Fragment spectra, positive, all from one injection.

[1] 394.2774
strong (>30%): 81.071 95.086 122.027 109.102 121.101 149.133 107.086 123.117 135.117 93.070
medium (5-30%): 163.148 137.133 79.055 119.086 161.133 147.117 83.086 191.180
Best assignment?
Tentatively S-geranylgeranyl-cysteine, CC(C)=CCCC(C)=CCCC(C)=CCCC(C)=CCSCC(N)C(=O)O (C23H39NO2S, [M+H]+). Class: Prenol lipids. Estimated probability 0.59. Elutes at 355 s.
Possible structures for C23H39NO2S [M+H]+ (probability): 0.59 S-geranylgeranyl-cysteine, CC(C)=CCCC(C)=CCCC(C)=CCCC(C)=CCSCC(N)C(=O)O | 0.06 CC(C)=CCCC(C)=CCC(C=C(C)CCC=C(C)C)SCC(N)C(=O)O | 0.05 CC(C)=CCCC(C)=CCCC(C)=CCCC(C)=CCNC(CS)C(=O)O | 0.03 CC(C)=CCCC(C)=CCCC(C)=CCCC(C)=CCOC(=O)C(N)CS | 0.27 other
Peak formulas, by exact mass: 79.055 = C6H7+ | 81.071 = C6H9+ | 83.086 = C6H11+ | 93.070 = C7H9+ | 95.086 = C7H11+ | 107.086 = C8H11+ | 109.102 = C8H13+ | 119.086 = C9H11+ | 121.101 = C9H13+ | 122.027 = C3H8NO2S+ | 123.117 = C9H15+ | 135.117 = C10H15+ | 137.133 = C10H17+ | 147.117 = C11H15+ | 149.133 = C11H17+ | 161.133 = C12H17+ | 163.148 = C12H19+ | 191.180 = C14H23+

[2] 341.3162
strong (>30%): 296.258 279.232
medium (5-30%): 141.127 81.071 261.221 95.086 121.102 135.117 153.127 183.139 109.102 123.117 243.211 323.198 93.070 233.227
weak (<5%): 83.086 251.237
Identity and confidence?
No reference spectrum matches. Candidate ion formulas, none certain: C20H41N2O2+ 0.34. Mass differences fit C2H7N to 296.258. By mass alone: 153.127 C10H17O+, 141.127 C9H17O+, 135.117 C10H15+, 123.117 C9H15+, 121.102 C9H13+, 95.086 C7H11+, 93.070 C7H9+. Elutes at 368 s.

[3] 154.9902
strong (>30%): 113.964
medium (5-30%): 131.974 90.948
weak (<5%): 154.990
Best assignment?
Probably not a sample metabolite as such: iron adduct ion, FeC4H7N2O+. This scan alone may not settle the call. Estimated probability 0.90. Elutes at 376 s.

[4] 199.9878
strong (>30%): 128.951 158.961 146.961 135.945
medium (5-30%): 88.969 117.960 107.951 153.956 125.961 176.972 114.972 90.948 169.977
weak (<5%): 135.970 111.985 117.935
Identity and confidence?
Likely inorganic or metal-containing ion. Estimated probability 0.80. Elutes at 358 s.

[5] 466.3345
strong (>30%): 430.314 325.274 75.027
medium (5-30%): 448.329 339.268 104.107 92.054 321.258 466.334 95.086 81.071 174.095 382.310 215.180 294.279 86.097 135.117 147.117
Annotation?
[M+H]+ of C27H47NO3S; a weak lead is CSCCNC(=O)CCC(C)C1CCC2C3CCC4CC(O)CCC4(C)C3CC(O)C12C or something close to it. This scan alone may not settle the call. Estimated probability 0.50. Elutes at 354 s.
Possible structures for C27H47NO3S [M+H]+ (probability): 0.35 CSCCNC(=O)CCC(C)C1CCC2C3CCC4CC(O)CCC4(C)C3CC(O)C12C | 0.15 CSCCNC(=O)CCC(C)C1CCC2C3C(O)CC4CC(O)CCC4(C)C3CCC12C | 0.50 other
Peak formulas, by exact mass: 75.027 = C3H7S+ | 81.071 = C6H9+ | 86.097 = C5H12N+ | 92.054 = C3H10NS+ | 95.086 = C7H11+ | 104.107 = C5H14NO+ | 135.117 = C10H15+ | 147.117 = C11H15+ | 174.095 = C8H16NOS+ | 215.180 = C16H23+ | 294.279 = C19H36NO+ (loss of C8H12O2S) | 321.258 = C24H33+ (loss of C3H15NO3S) | 325.274 = C20H37O3+ (loss of C7H11NS) | 339.268 = C24H35O+ (loss of C3H13NO2S) | 382.310 = C26H40NO+ (loss of CH8O2S) | 430.314 = C27H44NOS+ (loss of 2 H2O) | 466.334 = precursor

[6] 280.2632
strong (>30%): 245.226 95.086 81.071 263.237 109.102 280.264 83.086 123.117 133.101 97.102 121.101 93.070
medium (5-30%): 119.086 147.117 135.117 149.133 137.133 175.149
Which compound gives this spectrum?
Probably FA 18:2 amide, C18H33NO, as [M+H]+. Estimated probability 0.79. Elutes at 361 s.
Peak formulas, by exact mass: 81.071 = C6H9+ (loss of C12H25NO) | 83.086 = C6H11+ (loss of C12H23NO) | 93.070 = C7H9+ (loss of C11H25NO) | 95.086 = C7H11+ (loss of C11H23NO) | 97.102 = C7H13+ (loss of C11H21NO) | 109.102 = C8H13+ (loss of C10H21NO) | 119.086 = C9H11+ (loss of C9H23NO) | 121.101 = C9H13+ (loss of C9H21NO) | 123.117 = C9H15+ (loss of C9H19NO) | 133.101 = C10H13+ (loss of C8H21NO) | 135.117 = C10H15+ (loss of C8H19NO) | 137.133 = C10H17+ (loss of C8H17NO) | 147.117 = C11H15+ (loss of C7H19NO) | 149.133 = C11H17+ (loss of C7H17NO) | 245.226 = C18H29+ (loss of H2O + NH3) | 263.237 = C18H31O+ (loss of NH3) | 280.264 = precursor

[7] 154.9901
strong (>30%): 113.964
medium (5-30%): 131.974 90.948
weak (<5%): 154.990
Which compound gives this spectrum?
Likely inorganic or metal-containing ion. Estimated probability 0.80. Elutes at 352 s.

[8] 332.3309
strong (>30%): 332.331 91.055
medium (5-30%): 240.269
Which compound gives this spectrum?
Benzyl-dimethyl-tetradecylammonium, CCCCCCCCCCCCCC[N+](C)(C)Cc1ccccc1 or a close isomer (C23H42N, [M]+). Estimated probability 0.97. Elutes at 352 s.
Possible structures for C23H42N [M]+ (probability): 0.97 Benzyl-dimethyl-tetradecylammonium, CCCCCCCCCCCCCC[N+](C)(C)Cc1ccccc1 | 0.03 other
Peak formulas, by exact mass: 91.055 = C7H7+ | 240.269 = C16H34N+ (loss of C7H8) | 332.331 = precursor

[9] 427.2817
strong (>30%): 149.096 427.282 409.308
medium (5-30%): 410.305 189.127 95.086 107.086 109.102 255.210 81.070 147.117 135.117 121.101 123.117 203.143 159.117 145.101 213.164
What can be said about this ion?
Likely formula C25H40O4 ([M+Na]+, ion C25H40NaO4+). Estimated probability 0.71. Elutes at 375 s.
Peak formulas, by exact mass: 81.070 = C6H9+ | 95.086 = C7H11+ | 107.086 = C8H11+ | 109.102 = C8H13+ | 121.101 = C9H13+ | 123.117 = C9H15+ | 135.117 = C10H15+ | 145.101 = C11H13+ | 147.117 = C11H15+ | 149.096 = C10H13O+ | 159.117 = C12H15+ | 189.127 = C13H17O+ | 203.143 = C14H19O+ | 213.164 = C16H21+ | 255.210 = C19H27+ (loss of C6H13NaO4) | 427.282 = precursor

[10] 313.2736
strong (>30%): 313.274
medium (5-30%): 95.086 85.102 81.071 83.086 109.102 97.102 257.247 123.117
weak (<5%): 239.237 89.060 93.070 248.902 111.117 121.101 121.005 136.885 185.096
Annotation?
A weak lead: MG 16:0, C19H38O4, [M+H-H2O]+. Estimated probability 0.54. Elutes at 382 s.
Peak formulas, by exact mass: 81.071 = C6H9+ | 83.086 = C6H11+ | 85.102 = C6H13+ | 93.070 = C7H9+ | 95.086 = C7H11+ | 97.102 = C7H13+ | 109.102 = C8H13+ | 111.117 = C8H15+ | 121.101 = C9H13+ (loss of C10H24O3) | 123.117 = C9H15+ (loss of C10H22O3) | 239.237 = C16H31O+ (loss of C3H6O2) | 313.274 = precursor

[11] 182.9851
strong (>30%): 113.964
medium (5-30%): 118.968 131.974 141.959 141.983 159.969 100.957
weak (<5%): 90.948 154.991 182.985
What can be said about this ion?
Likely inorganic or metal-containing ion. Estimated probability 0.80. Elutes at 363 s.

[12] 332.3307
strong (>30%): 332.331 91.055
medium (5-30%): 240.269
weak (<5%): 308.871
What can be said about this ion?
[M]+ of C23H42N; a weak lead is Benzyl-dimethyl-tetradecylammonium, CCCCCCCCCCCCCC[N+](C)(C)Cc1ccccc1 or something close to it. Estimated probability 0.58. Elutes at 357 s.
Possible structures (probability): 0.58 Benzyl-dimethyl-tetradecylammonium, CCCCCCCCCCCCCC[N+](C)(C)Cc1ccccc1 as [M]+ | 0.05 Piptamine(antibiotic), CCCCCCCCCCCCCCCN(C)Cc1ccccc1 as [M+H]+ | 0.04 N-benzylhexadecan-1-amine, CCCCCCCCCCCCCCCCNCc1ccccc1 as [M+H]+ | 0.33 other
Peak formulas, by exact mass: 91.055 = C7H7+ | 240.269 = C16H34N+ (loss of C7H8) | 332.331 = precursor

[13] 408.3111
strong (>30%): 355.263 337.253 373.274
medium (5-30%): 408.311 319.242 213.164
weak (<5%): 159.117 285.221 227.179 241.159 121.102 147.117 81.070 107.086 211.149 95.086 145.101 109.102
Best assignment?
[M+NH4]+ of C24H38O4; a weak lead is 7alpha-hydroxy-3-oxo-5beta-cholan-24-oate, CC(CCC(=O)O)C1CCC2C3C(O)CC4CC(=O)CCC4(C)C3CCC12C or something close to it. Estimated probability 0.68. Elutes at 347 s.
Possible structures for C24H38O4 [M+NH4]+ (probability): 0.30 Apocholic acid, CC(CCC(=O)O)C1CCC2=C3CCC4CC(O)CCC4(C)C3CC(O)C21C | 0.12 7alpha-hydroxy-3-oxo-5beta-cholan-24-oate, CC(CCC(=O)O)C1CCC2C3C(O)CC4CC(=O)CCC4(C)C3CCC12C | 0.58 other
Peak formulas, by exact mass: 213.164 = C16H21+ (loss of C8H21NO4) | 319.242 = C24H31+ (loss of H11NO4) | 337.253 = C24H33O+ (loss of H9NO3) | 355.263 = C24H35O2+ (loss of 2 H2O + NH3) | 373.274 = C24H37O3+ (loss of H2O + NH3) | 408.311 = precursor

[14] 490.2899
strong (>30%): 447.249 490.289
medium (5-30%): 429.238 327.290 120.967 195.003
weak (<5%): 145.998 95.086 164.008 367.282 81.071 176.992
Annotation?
A weak lead: LPE 17:0, C22H46NO7P, [M+Na]+. Estimated probability 0.97. Elutes at 368 s.
Peak formulas, by exact mass: 145.998 = C2H6NNaO3P+ | 195.003 = C3H9NaO6P+ | 327.290 = C20H39O3+ (loss of C2H7NNaO4P) | 429.238 = C20H39NaO6P+ (loss of C2H7NO) | 447.249 = C20H41NaO7P+ (loss of C2H5N) | 490.289 = precursor

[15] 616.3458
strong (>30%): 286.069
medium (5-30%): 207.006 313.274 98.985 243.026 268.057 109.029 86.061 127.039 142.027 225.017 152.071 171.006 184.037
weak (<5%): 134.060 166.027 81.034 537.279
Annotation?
Likely formula C27H54NO12P ([M+H]+, ion C27H55NO12P+). Estimated probability 0.84. Elutes at 353 s.
Possible structures for C27H54NO12P [M+H]+ (probability): 0.17 CCCCCCCCCCCCCCCC(=O)OCC(O)COC1OC(COP(=O)(O)OCCN)C(O)C(O)C1O (in silico) | 0.83 other
Peak formulas, by exact mass: 86.061 = C4H8NO+ | 98.985 = H4O4P+ | 109.029 = C6H5O2+ | 127.039 = C6H7O3+ | 134.060 = C8H8NO+ | 142.027 = C2H9NO4P+ | 152.071 = C8H10NO2+ | 166.027 = C4H9NO4P+ | 171.006 = C3H8O6P+ | 184.037 = C4H11NO5P+ | 207.006 = C6H8O6P+ | 225.017 = C6H10O7P+ | 243.026 = C6H12O8P+ | 268.057 = C8H15NO7P+ | 286.069 = C8H17NO8P+ | 313.274 = C19H37O3+

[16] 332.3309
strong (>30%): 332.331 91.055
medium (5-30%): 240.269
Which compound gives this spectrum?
Benzyl-dimethyl-tetradecylammonium, CCCCCCCCCCCCCC[N+](C)(C)Cc1ccccc1 or a close isomer (C23H42N, [M]+). Estimated probability 0.97. Elutes at 346 s.
Possible structures for C23H42N [M]+ (probability): 0.97 Benzyl-dimethyl-tetradecylammonium, CCCCCCCCCCCCCC[N+](C)(C)Cc1ccccc1 | 0.03 other
Peak formulas, by exact mass: 91.055 = C7H7+ | 240.269 = C16H34N+ (loss of C7H8) | 332.331 = precursor

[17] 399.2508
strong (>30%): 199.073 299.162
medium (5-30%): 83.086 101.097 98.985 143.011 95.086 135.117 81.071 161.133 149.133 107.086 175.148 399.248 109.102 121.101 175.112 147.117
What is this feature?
[M+H]+ of C18H39O7P, probably Tri(butoxyethyl)phosphate, CCCCOCCOP(=O)(OCCOCCCC)OCCOCCCC. Estimated probability 0.85. Elutes at 380 s.
Possible structures for C18H39O7P [M+H]+ (probability): 0.85 Tri(butoxyethyl)phosphate, CCCCOCCOP(=O)(OCCOCCCC)OCCOCCCC | 0.15 other
Peak formulas, by exact mass: 81.071 = C6H9+ | 83.086 = C6H11+ | 95.086 = C7H11+ | 98.985 = H4O4P+ | 101.097 = C6H13O+ | 107.086 = C8H11+ | 109.102 = C8H13+ | 121.101 = C9H13+ | 135.117 = C10H15+ | 143.011 = C2H8O5P+ | 147.117 = C11H15+ | 149.133 = C11H17+ | 161.133 = C12H17+ | 175.112 = C12H15O+ | 175.148 = C13H19+ | 199.073 = C6H16O5P+ | 299.162 = C12H28O6P+ (loss of C6H12O) | 399.248 = precursor

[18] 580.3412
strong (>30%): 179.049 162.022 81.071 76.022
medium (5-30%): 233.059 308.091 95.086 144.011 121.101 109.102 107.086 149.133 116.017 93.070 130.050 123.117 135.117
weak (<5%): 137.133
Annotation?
Ion formula probably C30H50N3O6S+. Estimated probability 0.89. Elutes at 352 s.
Peak formulas, by exact mass: 76.022 = C2H6NS+ | 81.071 = C6H9+ | 93.070 = C7H9+ | 95.086 = C7H11+ | 107.086 = C8H11+ | 109.102 = C8H13+ | 116.017 = C4H6NOS+ | 121.101 = C9H13+ | 123.117 = C9H15+ | 130.050 = C5H8NO3+ | 135.117 = C10H15+ | 137.133 = C10H17+ | 144.011 = C5H6NO2S+ | 149.133 = C11H17+ | 162.022 = C5H8NO3S+

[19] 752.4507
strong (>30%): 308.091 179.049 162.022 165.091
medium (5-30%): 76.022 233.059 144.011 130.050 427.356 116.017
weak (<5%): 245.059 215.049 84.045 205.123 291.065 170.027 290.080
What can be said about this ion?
Likely formula C39H65N3O9S ([M+H]+, ion C39H66N3O9S+). Estimated probability 0.85. Elutes at 360 s.
Peak formulas, by exact mass: 76.022 = C2H6NS+ | 116.017 = C4H6NOS+ | 130.050 = C5H8NO3+ | 144.011 = C5H6NO2S+ | 162.022 = C5H8NO3S+ | 165.091 = C10H13O2+ | 308.091 = C10H18N3O6S+

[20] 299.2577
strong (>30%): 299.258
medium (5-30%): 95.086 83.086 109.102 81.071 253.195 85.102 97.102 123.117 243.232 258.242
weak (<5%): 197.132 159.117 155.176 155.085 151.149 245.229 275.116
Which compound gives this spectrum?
A weak lead: MG 15:0, C18H36O4, [M+H-H2O]+. Estimated probability 0.59. Elutes at 369 s.
Peak formulas, by exact mass: 81.071 = C6H9+ | 83.086 = C6H11+ | 85.102 = C6H13+ | 95.086 = C7H11+ | 97.102 = C7H13+ | 109.102 = C8H13+ (loss of C10H22O3) | 123.117 = C9H15+ (loss of C9H20O3) | 151.149 = C11H19+ (loss of C7H16O3) | 159.117 = C12H15+ (loss of C6H20O3) | 243.232 = C15H31O2+ (loss of C3H4O) | 299.258 = precursor

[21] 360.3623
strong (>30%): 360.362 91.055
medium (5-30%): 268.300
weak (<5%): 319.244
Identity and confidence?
[M]+ of C25H46N; a weak lead is Cetalkonium, CCCCCCCCCCCCCCCC[N+](C)(C)Cc1ccccc1 or something close to it. Class: Benzene and substituted derivatives. Estimated probability 0.66. Elutes at 369 s.
Possible structures for C25H46N [M]+ (probability): 0.66 Cetalkonium, CCCCCCCCCCCCCCCC[N+](C)(C)Cc1ccccc1 | 0.04 benzyl(trihexyl)azanium, CCCCCC[N+](CCCCCC)(CCCCCC)Cc1ccccc1 | 0.30 other
Peak formulas, by exact mass: 91.055 = C7H7+ | 268.300 = C18H38N+ (loss of C7H8) | 360.362 = precursor

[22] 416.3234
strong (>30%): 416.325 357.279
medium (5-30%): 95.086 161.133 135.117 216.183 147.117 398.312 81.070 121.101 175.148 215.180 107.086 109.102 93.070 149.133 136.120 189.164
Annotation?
Ion formula C27H43O3+; adduct and structure open. The selected precursor is its M+1 isotope peak. Estimated probability 0.98. Elutes at 358 s.

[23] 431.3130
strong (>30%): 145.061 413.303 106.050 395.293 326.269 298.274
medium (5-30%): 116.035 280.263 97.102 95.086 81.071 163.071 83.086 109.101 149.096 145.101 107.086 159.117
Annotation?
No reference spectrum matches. No confident formula. Mass differences fit H2O to 413.303, 2 H2O to 395.293. By mass alone: 159.117 C12H15+, 149.096 C10H13O+, 145.101 C11H13+, 145.061 C5H9N2O3+, 116.035 C4H6NO3+, 109.101 C8H13+, 107.086 C8H11+, 106.050 C3H8NO3+, 97.102 C7H13+, 95.086 C7H11+, 83.086 C6H11+. Elutes at 368 s.

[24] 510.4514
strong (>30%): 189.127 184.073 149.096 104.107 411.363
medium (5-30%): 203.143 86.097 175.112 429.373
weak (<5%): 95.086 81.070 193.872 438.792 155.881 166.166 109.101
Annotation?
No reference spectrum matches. No confident formula. By mass alone: 149.096 C10H13O+, 104.107 C5H14NO+, 86.097 C5H12N+. Often a marker: 104.107 (choline); isomers are possible. Elutes at 369 s.

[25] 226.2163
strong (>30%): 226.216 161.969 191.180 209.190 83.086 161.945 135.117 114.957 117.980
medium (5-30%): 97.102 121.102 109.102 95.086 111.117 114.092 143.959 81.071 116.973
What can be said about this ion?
Ion formula probably C14H28NO+. Estimated probability 0.85. Elutes at 366 s.
Peak formulas, by exact mass: 81.071 = C6H9+ (loss of C8H19NO) | 83.086 = C6H11+ (loss of C8H17NO) | 95.086 = C7H11+ (loss of C7H17NO) | 97.102 = C7H13+ (loss of C7H15NO) | 109.102 = C8H13+ (loss of C6H15NO) | 111.117 = C8H15+ (loss of C6H13NO) | 114.092 = C6H12NO+ (loss of C8H16) | 121.102 = C9H13+ (loss of C5H15NO) | 191.180 = C14H23+ (loss of H2O + NH3) | 209.190 = C14H25O+ (loss of NH3) | 226.216 = precursor

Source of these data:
Organism: Mus musculus
Mass spectrometer: Q Exactive
Health: healthy
Extract: methanol-water (4:1)
Time: day 82
Treatment: normal diet (control)
Diet phase: returned to normal diet
Material: feces
Method: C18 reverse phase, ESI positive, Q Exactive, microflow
Dataset: 09182020 Mouse diet study microflow
Tags: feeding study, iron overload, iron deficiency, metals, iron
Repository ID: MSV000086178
